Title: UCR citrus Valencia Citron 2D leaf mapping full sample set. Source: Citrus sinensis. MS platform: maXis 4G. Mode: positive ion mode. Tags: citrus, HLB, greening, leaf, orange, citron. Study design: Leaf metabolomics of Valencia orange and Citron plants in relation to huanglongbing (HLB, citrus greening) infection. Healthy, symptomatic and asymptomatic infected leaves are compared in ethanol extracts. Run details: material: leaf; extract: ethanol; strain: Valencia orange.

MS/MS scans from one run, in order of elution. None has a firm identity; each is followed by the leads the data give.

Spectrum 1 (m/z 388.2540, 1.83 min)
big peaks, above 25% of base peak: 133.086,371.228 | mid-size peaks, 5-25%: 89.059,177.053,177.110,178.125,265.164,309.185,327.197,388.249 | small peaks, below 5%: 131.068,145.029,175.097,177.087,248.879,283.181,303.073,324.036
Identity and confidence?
Likely Octaethylene glycol, OCCOCCOCCOCCOCCOCCOCCOCCO (C16H34O9, [M+NH4]+). Likely class: Organooxygen compounds. Estimated probability 0.86.
Chance of each structure for C16H34O9 [M+NH4]+: Octaethylene glycol, OCCOCCOCCOCCOCCOCCOCCOCCO: 0.86; something else: 0.14
Fragment ions: m/z 89.059 C4H9O2+ from *CCOCCO; m/z 133.086 C6H13O3+ from *CCOCCOCCO; m/z 145.029 C9H5O2+; m/z 175.097 C8H15O4+; m/z 177.053 C10H9O3+; m/z 177.110 C8H17O4+ from *CCOCCOCCOCCO; m/z 371.228 C16H35O9+ (NH3 lost); m/z 388.249 precursor

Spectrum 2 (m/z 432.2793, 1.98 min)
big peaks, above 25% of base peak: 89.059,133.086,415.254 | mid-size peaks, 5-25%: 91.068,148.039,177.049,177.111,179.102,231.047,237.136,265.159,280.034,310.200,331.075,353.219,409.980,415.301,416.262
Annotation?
Best ion formula, uncertain: C18H42NO10+. This ion alone may not settle the call. Estimated probability 0.67.
Fragment ions: m/z 89.059 C4H9O2+; m/z 133.086 C6H13O3+; m/z 177.111 C8H17O4+; m/z 415.254 C18H39O10+ (NH3 lost)

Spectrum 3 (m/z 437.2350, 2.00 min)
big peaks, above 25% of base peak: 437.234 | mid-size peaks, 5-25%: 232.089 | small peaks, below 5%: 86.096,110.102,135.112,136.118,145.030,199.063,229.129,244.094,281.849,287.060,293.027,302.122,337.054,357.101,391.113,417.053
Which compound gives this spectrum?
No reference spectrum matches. No confident formula.

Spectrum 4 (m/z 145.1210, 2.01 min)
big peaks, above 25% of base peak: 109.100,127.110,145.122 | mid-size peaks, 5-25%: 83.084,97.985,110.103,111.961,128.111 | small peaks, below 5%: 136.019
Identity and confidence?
Ion C8H17O2+, likely [M+H]+ of C8H16O2; structure open. Estimated probability 0.86.
Chance of each structure for C8H16O2 [M+H]+: Tetrahydro-2,5-dimethyl-2H-pyranmethanol, CC1CCC(C)(CO)OC1: 0.13; something else: 0.87
Fragment ions: m/z 109.100 C8H13+ (2 H2O lost); m/z 127.110 C8H15O+ (H2O lost); m/z 145.122 precursor

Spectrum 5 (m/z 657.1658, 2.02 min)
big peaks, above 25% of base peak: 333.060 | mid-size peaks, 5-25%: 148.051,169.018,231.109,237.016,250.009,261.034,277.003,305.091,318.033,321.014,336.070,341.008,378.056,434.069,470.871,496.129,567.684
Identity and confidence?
Ion C28H33O18+, likely [M+H]+ of C28H32O18; structure open. Likely class: Flavonoids. Estimated probability 0.75.
Fragment ions: m/z 277.003 C5H9O13+; m/z 333.060 C16H13O8+

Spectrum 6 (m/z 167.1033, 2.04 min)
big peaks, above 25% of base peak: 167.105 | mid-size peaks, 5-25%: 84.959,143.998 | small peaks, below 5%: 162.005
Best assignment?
Best ion formula, uncertain: C8H16NaO2+. This ion alone may not settle the call.

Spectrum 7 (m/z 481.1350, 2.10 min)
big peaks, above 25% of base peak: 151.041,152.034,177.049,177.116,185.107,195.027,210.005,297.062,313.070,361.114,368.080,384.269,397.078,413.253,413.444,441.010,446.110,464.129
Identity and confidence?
Best ion formula, uncertain: C22H25O12+. This spectrum alone may not be enough to confirm it.

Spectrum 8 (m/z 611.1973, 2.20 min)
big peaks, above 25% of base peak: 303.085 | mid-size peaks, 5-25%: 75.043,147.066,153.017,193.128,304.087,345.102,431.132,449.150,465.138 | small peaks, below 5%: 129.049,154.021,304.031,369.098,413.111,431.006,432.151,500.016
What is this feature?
[M+H]+ of C28H34O15; a weak lead is Hesperidin, COc1ccc(C2CC(=O)c3c(O)cc(OC4OC(COC5OC(C)C(O)C(O)C5O)C(O)C(O)C4O)cc3O2)cc1O or something close to it. Estimated probability 0.63.
Chance of each structure for C28H34O15 [M+H]+: Hesperidin, COc1ccc(C2CC(=O)c3c(O)cc(OC4OC(COC5OC(C)C(O)C(O)C5O)C(O)C(O)C4O)cc3O2)cc1O: 0.63; Clematin, COc1cc(C2CC(=O)c3c(O)cc(OC4OC(COC5OC(C)C(O)C(O)C5O)C(O)C(O)C4O)cc3O2)ccc1O: 0.04; Neohesperidin, COc1ccc(C2CC(=O)c3c(O)cc(OC4OC(CO)C(O)C(O)C4OC4OC(C)C(O)C(O)C4O)cc3O2)cc1O: 0.04; COc1ccc(C=CC(=O)c2c(O)cc(OC3OC(CO)C(O)C(O)C3OC3OC(C)C(O)C(O)C3O)cc2O)cc1O: 0.03; something else: 0.26
Fragment ions: m/z 75.043 C3H7O2+; m/z 147.066 C6H11O4+; m/z 153.017 C7H5O4+; m/z 303.085 C16H15O6+; m/z 345.102 C11H21O12+; m/z 431.006 C15H11O15+ (C13H24 lost); m/z 431.132 C22H23O9+ (C6H12O6 lost); m/z 465.138 C22H25O11+ (C6H10O4 lost)

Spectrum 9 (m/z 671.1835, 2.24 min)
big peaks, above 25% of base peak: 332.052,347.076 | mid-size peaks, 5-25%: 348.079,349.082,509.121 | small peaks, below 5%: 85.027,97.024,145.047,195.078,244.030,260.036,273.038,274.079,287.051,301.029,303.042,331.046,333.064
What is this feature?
Ion C29H35O18+, likely [M+H]+ of C29H34O18; structure open. Likely class: Flavonoids. Estimated probability 0.97.
Chance of each structure for C29H34O18 [M+H]+: COc1cc(-c2oc3cc(O)c(OC)c(O)c3c(=O)c2OC2OC(COC3OC(CO)C(O)C(O)C3O)C(O)C(O)C2O)ccc1O: 0.08; Limocitrin 3-O-sophoroside, COc1cc(-c2oc3c(OC)c(O)cc(O)c3c(=O)c2OC2OC(CO)C(O)C(O)C2OC2OC(CO)C(O)C(O)C2O)ccc1O: 0.03; COc1cc(-c2oc3c(OC)c(O)cc(O)c3c(=O)c2OC2OC(COC3OC(CO)C(O)C(O)C3O)C(O)C(O)C2O)ccc1O (in silico): 0.03; something else: 0.86
Fragment ions: m/z 347.076 C17H15O8+

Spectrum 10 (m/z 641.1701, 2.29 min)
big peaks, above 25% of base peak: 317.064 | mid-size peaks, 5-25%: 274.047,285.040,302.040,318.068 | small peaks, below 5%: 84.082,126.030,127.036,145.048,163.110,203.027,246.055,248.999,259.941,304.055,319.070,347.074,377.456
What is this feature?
[M+H]+ of C28H32O17; a weak lead is Isorhamnetin 3-sophoroside, COc1cc(-c2oc3cc(O)cc(O)c3c(=O)c2OC2OC(CO)C(O)C(O)C2OC2OC(CO)C(O)C(O)C2O)ccc1O or something close to it. Estimated probability 0.51.
Chance of each structure for C28H32O17 [M+H]+: Isorhamnetin 3-gentiobioside, COc1cc(-c2oc3cc(O)cc(O)c3c(=O)c2OC2OC(COC3OC(CO)C(O)C(O)C3O)C(O)C(O)C2O)ccc1O: 0.09; Isorhamnetin 3-sophoroside, COc1cc(-c2oc3cc(O)cc(O)c3c(=O)c2OC2OC(CO)C(O)C(O)C2OC2OC(CO)C(O)C(O)C2O)ccc1O: 0.07; something else: 0.84
Fragment ions: m/z 145.048 C6H9O4+; m/z 285.040 C15H9O6+; m/z 317.064 C16H13O7+

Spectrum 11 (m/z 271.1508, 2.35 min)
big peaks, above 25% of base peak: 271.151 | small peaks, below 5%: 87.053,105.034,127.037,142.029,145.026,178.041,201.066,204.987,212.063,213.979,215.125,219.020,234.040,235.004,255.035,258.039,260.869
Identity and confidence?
Best ion formula, uncertain: C12H24NaO5+. This ion alone may not settle the call.

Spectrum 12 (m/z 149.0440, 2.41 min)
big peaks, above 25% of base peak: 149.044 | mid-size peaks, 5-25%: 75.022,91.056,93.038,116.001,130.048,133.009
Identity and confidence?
Best ion formula, uncertain: C6H13S2+. A better scan would help confirm this.

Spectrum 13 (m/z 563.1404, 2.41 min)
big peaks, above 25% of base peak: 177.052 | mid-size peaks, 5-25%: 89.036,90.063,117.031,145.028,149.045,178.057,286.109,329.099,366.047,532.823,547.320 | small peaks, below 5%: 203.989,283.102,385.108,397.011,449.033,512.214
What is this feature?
Best ion formula, uncertain: C26H27O14+. Much of the strong signal is not assigned to this ion.

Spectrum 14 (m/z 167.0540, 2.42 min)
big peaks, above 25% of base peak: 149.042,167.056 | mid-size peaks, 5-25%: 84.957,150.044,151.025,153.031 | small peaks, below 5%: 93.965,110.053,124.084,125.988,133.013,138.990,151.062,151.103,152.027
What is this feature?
Composition C5H11O6+; not identified further. A better scan would help confirm this.

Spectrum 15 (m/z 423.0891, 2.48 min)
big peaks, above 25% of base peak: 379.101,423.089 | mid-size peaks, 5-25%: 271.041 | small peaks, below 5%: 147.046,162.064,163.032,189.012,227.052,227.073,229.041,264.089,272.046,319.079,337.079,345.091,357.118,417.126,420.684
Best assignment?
Best ion formula, uncertain: C17H20NaO11+. Estimated probability 0.80.
Fragment ions: m/z 227.052 C8H12NaO6+ (C9H8O5 lost); m/z 271.041 C9H12NaO8+ (C8H8O3 lost); m/z 345.091 C16H18NaO7+ (CH2O4 lost); m/z 379.101 C16H20NaO9+ (CO2 lost); m/z 423.089 precursor

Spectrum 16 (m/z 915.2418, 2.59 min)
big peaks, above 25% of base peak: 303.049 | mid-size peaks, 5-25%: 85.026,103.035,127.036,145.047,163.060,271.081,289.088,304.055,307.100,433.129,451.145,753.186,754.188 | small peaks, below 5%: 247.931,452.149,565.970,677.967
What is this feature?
Ion C39H47O25+, likely [M+H]+ of C39H46O25; structure open. Estimated probability 0.87.
Fragment ions: m/z 163.060 C6H11O5+; m/z 271.081 C12H15O7+; m/z 303.049 C15H11O7+; m/z 307.100 C12H19O9+; m/z 433.129 C25H21O7+; m/z 753.186 C33H37O20+ (C6H10O5 lost)

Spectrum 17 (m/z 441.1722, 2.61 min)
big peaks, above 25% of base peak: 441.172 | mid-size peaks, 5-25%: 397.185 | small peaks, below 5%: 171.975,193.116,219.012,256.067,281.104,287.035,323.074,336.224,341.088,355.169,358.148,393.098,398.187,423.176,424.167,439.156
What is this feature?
Best ion formula, uncertain: C19H30NaO10+.

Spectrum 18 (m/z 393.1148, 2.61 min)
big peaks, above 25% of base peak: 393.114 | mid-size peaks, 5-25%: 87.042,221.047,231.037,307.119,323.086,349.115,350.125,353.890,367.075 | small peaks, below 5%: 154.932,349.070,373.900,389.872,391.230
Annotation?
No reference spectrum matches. Tentative formulas, best first: C18H22ClN4O2S+ (score 0.11, explains 51%).

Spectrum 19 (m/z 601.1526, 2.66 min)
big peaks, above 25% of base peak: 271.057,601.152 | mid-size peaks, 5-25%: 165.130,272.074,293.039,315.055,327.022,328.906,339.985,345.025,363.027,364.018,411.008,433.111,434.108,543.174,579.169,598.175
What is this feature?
Best ion formula, uncertain: C27H30NaO14+. Estimated probability 0.81.
Fragment ions: m/z 271.057 C13H12NaO5+; m/z 601.152 precursor

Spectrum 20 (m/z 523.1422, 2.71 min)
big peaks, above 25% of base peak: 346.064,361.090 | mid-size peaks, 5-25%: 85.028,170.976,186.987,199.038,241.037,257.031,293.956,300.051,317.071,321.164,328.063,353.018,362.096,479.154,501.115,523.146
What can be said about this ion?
Ion C24H27O13+, likely [M+H]+ of C24H26O13; structure open. Estimated probability 0.81.
Fragment ions: m/z 85.028 C4H5O2+; m/z 170.976 C2H3O9+; m/z 199.038 C12H7O3+; m/z 317.071 C9H17O12+; m/z 361.090 C18H17O8+ (C6H10O5 lost); m/z 479.154 C23H27O11+ (CO2 lost); m/z 523.146 precursor

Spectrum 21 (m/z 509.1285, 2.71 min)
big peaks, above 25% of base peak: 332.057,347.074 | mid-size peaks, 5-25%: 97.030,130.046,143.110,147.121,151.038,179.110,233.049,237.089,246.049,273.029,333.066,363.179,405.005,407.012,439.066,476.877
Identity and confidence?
Ion C23H25O13+, likely [M+H]+ of C23H24O13; structure open. Likely class: Flavonoids. Estimated probability 0.79.
Fragment ions: m/z 151.038 C8H7O3+; m/z 233.049 C5H13O10+; m/z 237.089 C16H13O2+; m/z 333.066 C9H17O13+ (C14H8 lost); m/z 347.074 C17H15O8+ (C6H10O5 lost); m/z 439.066 C22H15O10+ (CH10O3 lost)

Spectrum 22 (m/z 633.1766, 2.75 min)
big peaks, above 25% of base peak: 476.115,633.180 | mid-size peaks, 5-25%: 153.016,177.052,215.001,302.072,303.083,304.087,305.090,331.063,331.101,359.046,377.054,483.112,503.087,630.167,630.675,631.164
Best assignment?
Best ion formula, uncertain: C28H34NaO15+. Estimated probability 0.69.
Chance of each structure for C28H34O15 [M+Na]+: Hesperidin, COc1ccc(C2CC(=O)c3c(O)cc(OC4OC(COC5OC(C)C(O)C(O)C5O)C(O)C(O)C4O)cc3O2)cc1O: 0.07; Clematin, COc1cc(C2CC(=O)c3c(O)cc(OC4OC(COC5OC(C)C(O)C(O)C5O)C(O)C(O)C4O)cc3O2)ccc1O: 0.05; Neohesperidin, COc1ccc(C2CC(=O)c3c(O)cc(OC4OC(CO)C(O)C(O)C4OC4OC(C)C(O)C(O)C4O)cc3O2)cc1O: 0.03; something else: 0.85
Fragment ions: m/z 153.016 C5H6NaO4+; m/z 177.052 C8H10NaO3+; m/z 215.001 C4H7O10+; m/z 359.046 C10H15O14+; m/z 633.180 precursor

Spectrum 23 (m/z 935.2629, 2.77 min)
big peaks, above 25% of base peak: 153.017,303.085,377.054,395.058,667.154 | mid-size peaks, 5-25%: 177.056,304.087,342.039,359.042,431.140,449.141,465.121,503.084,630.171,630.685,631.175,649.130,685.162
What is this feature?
Best ion formula, uncertain: C39H51O26+. Estimated probability 0.80.
Fragment ions: m/z 153.017 C7H5O4+; m/z 303.085 C16H15O6+; m/z 377.054 C10H17O15+; m/z 395.058 C17H15O11+; m/z 465.121 C18H25O14+; m/z 631.175 C23H35O20+; m/z 649.130 C18H33O25+

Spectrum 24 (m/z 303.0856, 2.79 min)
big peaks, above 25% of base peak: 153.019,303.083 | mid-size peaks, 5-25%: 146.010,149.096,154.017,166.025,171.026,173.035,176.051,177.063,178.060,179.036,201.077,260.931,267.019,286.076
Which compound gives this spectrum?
Ion C16H15O6+, likely [M+H]+ of C16H14O6; structure open. Estimated probability 0.73.
Fragment ions: m/z 153.019 C7H5O4+ (C9H10O2 lost); m/z 303.083 precursor

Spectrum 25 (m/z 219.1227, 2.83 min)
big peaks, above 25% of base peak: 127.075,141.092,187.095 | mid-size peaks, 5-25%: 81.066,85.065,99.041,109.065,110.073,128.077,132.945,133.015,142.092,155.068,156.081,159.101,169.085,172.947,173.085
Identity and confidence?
Ion C10H19O5+, likely [M+H]+ of C10H18O5; structure open. A better scan would help confirm this. Estimated probability 0.87.
Fragment ions: m/z 85.065 C5H9O+ (C5H10O4 lost); m/z 109.065 C7H9O+ (C3H10O4 lost); m/z 127.075 C7H11O2+ (C3H8O3 lost); m/z 159.101 C8H15O3+ (C2H4O2 lost); m/z 169.085 C9H13O3+ (CH6O2 lost); m/z 187.095 C9H15O4+ (CH4O lost)
